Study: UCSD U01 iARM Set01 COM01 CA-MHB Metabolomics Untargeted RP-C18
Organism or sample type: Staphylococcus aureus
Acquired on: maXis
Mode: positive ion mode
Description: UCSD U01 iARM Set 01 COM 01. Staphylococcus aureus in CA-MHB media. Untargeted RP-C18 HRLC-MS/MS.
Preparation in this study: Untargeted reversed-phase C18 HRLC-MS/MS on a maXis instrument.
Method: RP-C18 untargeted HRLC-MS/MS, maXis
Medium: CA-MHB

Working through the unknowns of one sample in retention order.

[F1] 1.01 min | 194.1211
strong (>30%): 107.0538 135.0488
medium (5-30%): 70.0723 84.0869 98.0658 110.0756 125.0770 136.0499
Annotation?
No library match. Formula candidates: C8H20NO2S+ (score 0.30, explains 51%).

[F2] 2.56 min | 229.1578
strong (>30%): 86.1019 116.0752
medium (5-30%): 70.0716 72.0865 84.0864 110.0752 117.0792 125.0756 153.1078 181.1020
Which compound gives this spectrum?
Composition C16H21O+; not identified further. Possibly formed in the source. Much of the strong signal is not assigned to this ion.

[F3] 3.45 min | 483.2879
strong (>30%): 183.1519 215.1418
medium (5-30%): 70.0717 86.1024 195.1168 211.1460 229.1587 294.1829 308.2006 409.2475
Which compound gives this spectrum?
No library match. No formula scored well.

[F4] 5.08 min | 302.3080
strong (>30%): 302.3073 [C18H40NO2+ precursor]
medium (5-30%): 88.0796 284.2969 [C18H38NO+ (H2O lost)]
weak (<5%): 106.0903
What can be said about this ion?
Ion C18H40NO2+, likely [M+H]+ of C18H39NO2; structure open. This scan alone may not settle the call. (p = 0.84).
Ranked candidates for C18H39NO2 [M+H]+: 2,2'-(Tetradecylimino)diethanol, CCCCCCCCCCCCCCN(CCO)CCO, p=25%; not listed, p=75%

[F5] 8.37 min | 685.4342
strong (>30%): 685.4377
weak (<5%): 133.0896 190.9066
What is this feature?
Composition C42H63NaO4P+; not identified further. This ion alone may not settle the call.

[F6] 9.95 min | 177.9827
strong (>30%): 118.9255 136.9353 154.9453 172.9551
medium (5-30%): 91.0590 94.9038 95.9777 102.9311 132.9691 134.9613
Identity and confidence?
Reads as inorganic or metal-containing ion. (p = 0.80)
